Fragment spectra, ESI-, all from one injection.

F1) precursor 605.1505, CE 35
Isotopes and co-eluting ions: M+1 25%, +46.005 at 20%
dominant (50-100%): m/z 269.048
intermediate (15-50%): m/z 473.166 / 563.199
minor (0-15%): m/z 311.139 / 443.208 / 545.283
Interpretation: Tentative composition C28H29O15-. This scan alone may not settle the call. Observed at 3133 s.

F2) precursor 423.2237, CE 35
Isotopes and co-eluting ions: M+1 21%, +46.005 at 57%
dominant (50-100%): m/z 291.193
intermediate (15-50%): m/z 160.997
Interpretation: Ion formula C19H35O10-; adduct and structure open. This scan alone may not settle the call. Much of the strong signal is not assigned to this ion. Observed at 3141 s.

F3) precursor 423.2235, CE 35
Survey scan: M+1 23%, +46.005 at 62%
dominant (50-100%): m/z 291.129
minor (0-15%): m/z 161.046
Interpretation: Ion formula C19H35O10-; adduct and structure open. This scan alone may not settle the call. Observed at 3142 s.

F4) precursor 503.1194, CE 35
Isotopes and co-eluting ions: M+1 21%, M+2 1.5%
dominant (50-100%): m/z 299.120 / 488.098 [C23H20O12-•]
intermediate (15-50%): m/z 298.101 [C21H14O2-•] / 443.139
minor (0-15%): m/z 284.160
Interpretation: Tentative composition C24H23O12-. Observed at 3143 s.

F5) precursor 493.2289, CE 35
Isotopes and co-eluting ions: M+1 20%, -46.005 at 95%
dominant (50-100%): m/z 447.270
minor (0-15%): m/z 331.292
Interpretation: Tentative composition C22H37O12-. This scan alone may not settle the call. Much of the strong signal is not assigned to this ion. Observed at 3145 s.

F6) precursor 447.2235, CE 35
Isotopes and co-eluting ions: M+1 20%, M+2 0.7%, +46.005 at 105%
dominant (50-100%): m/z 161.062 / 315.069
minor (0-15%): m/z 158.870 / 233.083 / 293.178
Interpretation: Tentative composition C21H35O10-. This ion alone may not settle the call. Much of the strong signal is not assigned to this ion. Observed at 3146 s.

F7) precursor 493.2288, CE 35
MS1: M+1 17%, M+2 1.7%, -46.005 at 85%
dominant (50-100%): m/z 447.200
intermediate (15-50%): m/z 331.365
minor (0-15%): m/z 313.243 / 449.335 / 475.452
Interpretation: Tentative composition C22H37O12-. This scan alone may not settle the call. Much of the strong signal is not assigned to this ion. Observed at 3148 s.

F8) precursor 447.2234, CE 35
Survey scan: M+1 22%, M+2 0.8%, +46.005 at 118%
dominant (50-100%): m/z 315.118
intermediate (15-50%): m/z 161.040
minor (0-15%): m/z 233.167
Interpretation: Tentative composition C21H35O10-. This ion alone may not settle the call. Much of the strong signal is not assigned to this ion. Observed at 3148 s.

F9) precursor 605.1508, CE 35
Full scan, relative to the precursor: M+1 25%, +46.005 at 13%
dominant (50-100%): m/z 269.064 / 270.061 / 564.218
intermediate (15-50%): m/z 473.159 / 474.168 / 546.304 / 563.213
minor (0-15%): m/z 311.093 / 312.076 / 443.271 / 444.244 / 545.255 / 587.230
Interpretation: Tentative composition C28H29O15-. Much of the strong signal is not assigned to this ion. Observed at 3150 s.

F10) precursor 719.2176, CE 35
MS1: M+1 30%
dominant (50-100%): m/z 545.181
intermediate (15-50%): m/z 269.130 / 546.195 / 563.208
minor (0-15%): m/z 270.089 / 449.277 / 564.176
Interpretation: Candidate ion formulas, none certain: C28H40N4O16P- (score 0.19, explains 94%). Observed at 3153 s.

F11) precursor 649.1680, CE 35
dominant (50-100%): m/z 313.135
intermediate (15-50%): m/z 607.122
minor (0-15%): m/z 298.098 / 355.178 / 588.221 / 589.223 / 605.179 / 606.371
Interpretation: Neutral losses: C3H6 to 607.122, CO2 to 605.179. Observed at 3154 s.

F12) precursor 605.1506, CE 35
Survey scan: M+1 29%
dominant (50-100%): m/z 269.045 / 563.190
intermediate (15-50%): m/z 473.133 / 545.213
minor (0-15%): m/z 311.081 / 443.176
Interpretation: Tentative composition C28H29O15-. This scan alone may not settle the call. Observed at 3159 s.

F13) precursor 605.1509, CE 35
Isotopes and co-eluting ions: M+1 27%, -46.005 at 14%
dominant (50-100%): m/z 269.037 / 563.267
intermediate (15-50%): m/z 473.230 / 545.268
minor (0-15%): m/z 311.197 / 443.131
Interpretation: Tentative composition C28H29O15-. This scan alone may not settle the call. Much of the strong signal is not assigned to this ion. Observed at 3160 s.

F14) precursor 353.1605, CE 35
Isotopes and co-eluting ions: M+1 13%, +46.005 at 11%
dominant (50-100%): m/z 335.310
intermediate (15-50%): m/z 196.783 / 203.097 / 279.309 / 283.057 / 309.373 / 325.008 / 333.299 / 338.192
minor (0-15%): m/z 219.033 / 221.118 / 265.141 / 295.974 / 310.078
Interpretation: Neutral losses: C5H8O4 to 221.118. Observed at 3165 s.

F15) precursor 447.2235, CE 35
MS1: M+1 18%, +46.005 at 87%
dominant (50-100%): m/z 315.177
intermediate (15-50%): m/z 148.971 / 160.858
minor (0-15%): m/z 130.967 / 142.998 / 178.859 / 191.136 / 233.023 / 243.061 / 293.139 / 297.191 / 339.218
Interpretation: Tentative composition C21H35O10-. Much of the strong signal is not assigned to this ion. Observed at 3170 s.

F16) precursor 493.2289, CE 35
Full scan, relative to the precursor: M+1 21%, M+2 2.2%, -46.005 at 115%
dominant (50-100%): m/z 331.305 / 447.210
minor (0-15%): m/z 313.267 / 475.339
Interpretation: Tentative composition C22H37O12-. This scan alone may not settle the call. Much of the strong signal is not assigned to this ion. Observed at 3170 s.

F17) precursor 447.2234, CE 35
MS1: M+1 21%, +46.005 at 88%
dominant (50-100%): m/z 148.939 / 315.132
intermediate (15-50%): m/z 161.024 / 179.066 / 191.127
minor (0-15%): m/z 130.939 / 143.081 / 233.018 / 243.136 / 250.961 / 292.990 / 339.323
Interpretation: Tentative composition C21H35O10-. This scan alone may not settle the call. Much of the strong signal is not assigned to this ion. Observed at 3173 s.

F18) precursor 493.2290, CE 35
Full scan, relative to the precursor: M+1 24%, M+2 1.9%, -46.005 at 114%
dominant (50-100%): m/z 331.284 / 447.188 [C20H31O11- loss of C2H6O]
intermediate (15-50%): m/z 475.383
minor (0-15%): m/z 313.313
Interpretation: Tentative composition C22H37O12-. This scan alone may not settle the call. Observed at 3173 s.

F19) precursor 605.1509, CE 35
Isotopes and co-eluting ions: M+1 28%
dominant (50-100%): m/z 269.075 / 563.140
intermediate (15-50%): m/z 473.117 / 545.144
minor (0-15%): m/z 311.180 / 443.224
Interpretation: Tentative composition C28H29O15-. This scan alone may not settle the call. Much of the strong signal is not assigned to this ion. Observed at 3186 s.

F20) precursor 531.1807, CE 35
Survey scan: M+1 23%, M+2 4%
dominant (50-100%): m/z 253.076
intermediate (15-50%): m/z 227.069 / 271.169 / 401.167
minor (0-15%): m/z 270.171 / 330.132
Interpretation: No confident match or formula. Observed at 3187 s.

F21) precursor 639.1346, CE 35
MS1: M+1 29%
dominant (50-100%): m/z 463.103 [C25H19O9-]
intermediate (15-50%): m/z 301.046 / 477.165
minor (0-15%): m/z 300.035 / 315.093 / 323.242
Interpretation: Tentative composition C31H27O15-. Observed at 3187 s.

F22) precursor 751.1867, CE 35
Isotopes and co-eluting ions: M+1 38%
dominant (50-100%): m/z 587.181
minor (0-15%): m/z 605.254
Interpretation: Ion formula C37H35O17-; adduct and structure open. This scan alone may not settle the call. Observed at 3189 s.

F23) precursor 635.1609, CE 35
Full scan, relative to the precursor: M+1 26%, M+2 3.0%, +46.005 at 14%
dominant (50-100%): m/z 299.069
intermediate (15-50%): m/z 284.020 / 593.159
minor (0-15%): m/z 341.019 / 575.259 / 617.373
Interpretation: Tentative composition C29H31O16-. This scan alone may not settle the call. Observed at 3192 s.

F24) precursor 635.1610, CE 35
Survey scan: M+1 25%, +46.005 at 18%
dominant (50-100%): m/z 299.056 [C16H11O6-]
intermediate (15-50%): m/z 284.059
minor (0-15%): m/z 341.139 [C20H21O5-] / 575.097 / 593.152 [C27H29O15- loss of C2H2O] / 617.417
Interpretation: Tentative composition C29H31O16-. This scan alone may not settle the call. Observed at 3193 s.
Ranked candidates: 0.09 Monoxerutin, CC1OC(OCC2OC(Oc3c(-c4ccc(O)c(O)c4)oc4cc(OCCO)cc(O)c4c3=O)C(O)C(O)C2O)C(O)C(O)C1O as [M-H-H2O]-; 0.03 Multiflorin A, CC(=O)OCC1OC(OC2C(C)OC(Oc3c(-c4ccc(O)cc4)oc4cc(O)cc(O)c4c3=O)C(O)C2O)C(O)C(O)C1O as [M-H]-; 0.88 not listed

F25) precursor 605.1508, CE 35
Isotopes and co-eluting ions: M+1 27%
dominant (50-100%): m/z 269.140 [C14H21O5-] / 270.162 [C18H22O2-•] / 564.186
intermediate (15-50%): m/z 473.200 / 474.154 [C24H26O10-•] / 546.268 / 563.133
minor (0-15%): m/z 310.960 / 312.166 / 444.166 / 456.203 / 545.150
Interpretation: Tentative composition C28H29O15-. This scan alone may not settle the call. Observed at 3196 s.

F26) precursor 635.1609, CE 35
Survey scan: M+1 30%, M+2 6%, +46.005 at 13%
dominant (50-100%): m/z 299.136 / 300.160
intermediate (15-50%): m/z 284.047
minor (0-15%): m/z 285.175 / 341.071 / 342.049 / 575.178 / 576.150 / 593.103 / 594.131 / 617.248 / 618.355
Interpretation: Ion formula C29H31O16-; adduct and structure open. This scan alone may not settle the call. Observed at 3196 s.

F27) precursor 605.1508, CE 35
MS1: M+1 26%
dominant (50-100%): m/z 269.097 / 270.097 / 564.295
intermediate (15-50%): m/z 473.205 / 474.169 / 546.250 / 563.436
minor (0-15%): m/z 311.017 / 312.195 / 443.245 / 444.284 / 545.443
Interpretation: Tentative composition C28H29O15-. Much of the strong signal is not assigned to this ion. Observed at 3198 s.

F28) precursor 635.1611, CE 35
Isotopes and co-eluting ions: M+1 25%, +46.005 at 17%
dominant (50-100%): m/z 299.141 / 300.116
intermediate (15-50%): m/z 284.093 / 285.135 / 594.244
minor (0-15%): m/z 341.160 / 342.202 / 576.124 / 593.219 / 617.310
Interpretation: Tentative composition C29H31O16-. This scan alone may not settle the call. Much of the strong signal is not assigned to this ion. Observed at 3199 s.

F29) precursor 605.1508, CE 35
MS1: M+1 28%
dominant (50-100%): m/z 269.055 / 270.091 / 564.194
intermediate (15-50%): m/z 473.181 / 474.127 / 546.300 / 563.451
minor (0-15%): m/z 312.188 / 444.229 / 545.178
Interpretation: Tentative composition C28H29O15-. This scan alone may not settle the call. Much of the strong signal is not assigned to this ion. Observed at 3201 s.

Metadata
Listed for the study as a whole: Petroselinum crispum, blank sample
Instrument: LTQ-FT (Thermo Fisher Scientific)
Run details: tissue: shoot; treatment: greenhouse grown; organism: Petroselinum crispum; cultivar: Paramount
Project: LC-MS analysis of parsley
